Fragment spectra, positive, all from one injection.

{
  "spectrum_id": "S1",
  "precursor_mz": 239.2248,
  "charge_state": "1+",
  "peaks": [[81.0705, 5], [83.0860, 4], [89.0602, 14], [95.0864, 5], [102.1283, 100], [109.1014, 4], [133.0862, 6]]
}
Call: Fragments with one fitting formula: 102.1283 C6H16N+. The spectrum may be mixed. It comes off at 1164 s. CE 25.

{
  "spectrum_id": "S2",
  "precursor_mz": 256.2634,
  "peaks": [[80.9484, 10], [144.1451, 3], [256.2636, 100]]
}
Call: Composition C16H34NO+; not identified further. Another ion of the same compound would help confirm this. It comes off at 1164 s. CE 25.

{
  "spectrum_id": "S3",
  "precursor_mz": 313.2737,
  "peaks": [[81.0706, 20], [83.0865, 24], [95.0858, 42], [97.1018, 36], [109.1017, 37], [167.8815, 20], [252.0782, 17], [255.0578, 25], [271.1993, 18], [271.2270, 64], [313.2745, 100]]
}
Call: Fragment formulas: 109.1017 C8H13+, 97.1018 C7H13+, 95.0858 C7H11+, 83.0865 C6H11+, 81.0706 C6H9+. Composition C19H37O3+; not identified further. It comes off at 1164 s. CE 25.

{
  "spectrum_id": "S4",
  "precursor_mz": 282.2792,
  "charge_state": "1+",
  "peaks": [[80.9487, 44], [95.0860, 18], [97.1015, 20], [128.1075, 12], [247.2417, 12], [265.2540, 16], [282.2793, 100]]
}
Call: Composition C18H36NO+; not identified further. Possibly formed in the source. It comes off at 1165 s. CE 25.

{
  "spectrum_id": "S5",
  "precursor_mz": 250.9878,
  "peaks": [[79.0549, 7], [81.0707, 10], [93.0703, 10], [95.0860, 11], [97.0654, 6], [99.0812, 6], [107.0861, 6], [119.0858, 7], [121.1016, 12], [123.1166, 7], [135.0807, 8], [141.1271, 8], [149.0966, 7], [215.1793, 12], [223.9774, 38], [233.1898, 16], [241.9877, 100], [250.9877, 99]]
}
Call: Precursor loses HCN to 223.9774. The spectrum may be mixed. It comes off at 1165 s. CE 25.

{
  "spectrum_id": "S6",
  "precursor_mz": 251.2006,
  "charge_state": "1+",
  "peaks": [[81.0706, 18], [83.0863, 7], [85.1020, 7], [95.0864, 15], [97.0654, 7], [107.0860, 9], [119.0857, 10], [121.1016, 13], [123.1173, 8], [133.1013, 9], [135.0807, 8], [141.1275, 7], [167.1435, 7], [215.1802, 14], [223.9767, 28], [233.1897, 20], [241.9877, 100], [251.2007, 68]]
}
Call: Peaks explained: 215.1802 C16H23+, 95.0864 C7H11+, 81.0706 C6H9+. Composition C16H27O2+; not identified further. It comes off at 1166 s. CE 25.

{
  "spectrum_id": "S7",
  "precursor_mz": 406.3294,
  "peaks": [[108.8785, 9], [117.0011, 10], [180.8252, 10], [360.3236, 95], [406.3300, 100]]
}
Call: Ion formula probably C23H45NNaO3+. It comes off at 1167 s. CE 25.

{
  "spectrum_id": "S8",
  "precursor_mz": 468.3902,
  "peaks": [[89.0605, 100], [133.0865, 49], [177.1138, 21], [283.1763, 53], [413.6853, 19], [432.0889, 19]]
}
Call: C24H54NO7+; most likely C24H50O7 as [M+NH4]+. No structure assigned. Likely class: Organooxygen compounds. It comes off at 1167 s. CE 25.
Ranked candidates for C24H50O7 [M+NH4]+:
Hexaethylene glycol monododecyl ether, CCCCCCCCCCCCOCCOCCOCCOCCOCCOCCO, p=0.15
CCCCCCCCCCC(C)OCCOCCOCCOCCOCCOCCO (in silico), p=0.05
CCCCCCCC(CCCC)OCCOCCOCCOCCOCCOCCO, p=0.04
other, p=0.76

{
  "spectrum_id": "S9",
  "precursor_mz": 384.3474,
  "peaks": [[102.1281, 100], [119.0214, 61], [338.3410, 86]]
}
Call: Ion formula probably C23H46NO3+. It comes off at 1167 s. CE 25.

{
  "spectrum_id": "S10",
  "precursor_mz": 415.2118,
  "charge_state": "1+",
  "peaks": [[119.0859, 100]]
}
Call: Ion formula probably C24H31O6+. It comes off at 1168 s. CE 25.
Ranked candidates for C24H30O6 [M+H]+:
Dimethyldibenzylidene sorbitol, Cc1ccc(C2OC3COC(c4ccc(C)c(C)c4)OC3C(C(O)CO)O2)cc1C, p=0.28
CCc1ccc(C2OC3COC(c4ccc(CC)cc4)OC3C(C(O)CO)O2)cc1, p=0.07
other, p=0.65

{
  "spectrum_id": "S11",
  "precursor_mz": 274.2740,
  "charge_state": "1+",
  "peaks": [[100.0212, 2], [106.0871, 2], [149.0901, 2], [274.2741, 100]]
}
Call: Ion formula probably C16H36NO2+. It comes off at 1170 s. CE 25.

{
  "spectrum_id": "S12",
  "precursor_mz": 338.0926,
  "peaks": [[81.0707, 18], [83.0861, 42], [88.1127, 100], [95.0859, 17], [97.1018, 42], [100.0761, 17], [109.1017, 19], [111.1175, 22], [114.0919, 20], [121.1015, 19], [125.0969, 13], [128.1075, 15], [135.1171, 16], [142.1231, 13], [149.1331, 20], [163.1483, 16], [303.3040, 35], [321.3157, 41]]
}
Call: Fragments with one fitting formula: 121.1015 C9H13+, 114.0919 C6H12NO+, 111.1175 C8H15+, 109.1017 C8H13+, 97.1018 C7H13+, 88.1127 C5H14N+, 83.0861 C6H11+, 81.0707 C6H9+. The spectrum may be mixed. It comes off at 1170 s. CE 25.

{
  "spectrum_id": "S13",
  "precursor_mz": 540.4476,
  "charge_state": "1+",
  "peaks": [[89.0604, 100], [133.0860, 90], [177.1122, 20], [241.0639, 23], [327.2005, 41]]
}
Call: Tentatively CCCCCCCCCCCCCCOCCOCCOCCOCCOCCOCCOCCO or a related isomer (C28H58O8, [M+NH4]+). It comes off at 1170 s. CE 25.
Ranked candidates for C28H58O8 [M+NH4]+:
CCCCCCCCCCCCCCOCCOCCOCCOCCOCCOCCOCCO, p=0.60
other, p=0.40

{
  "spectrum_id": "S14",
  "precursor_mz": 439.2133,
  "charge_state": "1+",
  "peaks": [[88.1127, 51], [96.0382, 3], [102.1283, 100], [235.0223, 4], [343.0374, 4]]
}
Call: Fragments with one fitting formula: 102.1283 C6H16N+, 88.1127 C5H14N+. It comes off at 1171 s. CE 25.

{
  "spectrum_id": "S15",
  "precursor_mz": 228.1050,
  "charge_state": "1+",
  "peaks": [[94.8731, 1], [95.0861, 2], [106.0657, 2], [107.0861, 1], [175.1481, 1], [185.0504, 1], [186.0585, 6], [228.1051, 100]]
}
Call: Precursor loses C3H6 to 186.0585. Fragments with one fitting formula: 107.0861 C8H11+, 106.0657 C7H8N+, 95.0861 C7H11+. It comes off at 1172 s. CE 25.

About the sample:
Sample origin: Homo sapiens
Mass spectrometer: Thermo Q Exactive Orbitrap
This injection: blank or medium control
Strain: RCC4
Extract: methanol-chloroform lipid extraction
Medium: DMEM with 10% fetal bovine serum
Method: positive ion mode
Genotype: control shRNA (shNC)
Material: renal cancer cells
Title: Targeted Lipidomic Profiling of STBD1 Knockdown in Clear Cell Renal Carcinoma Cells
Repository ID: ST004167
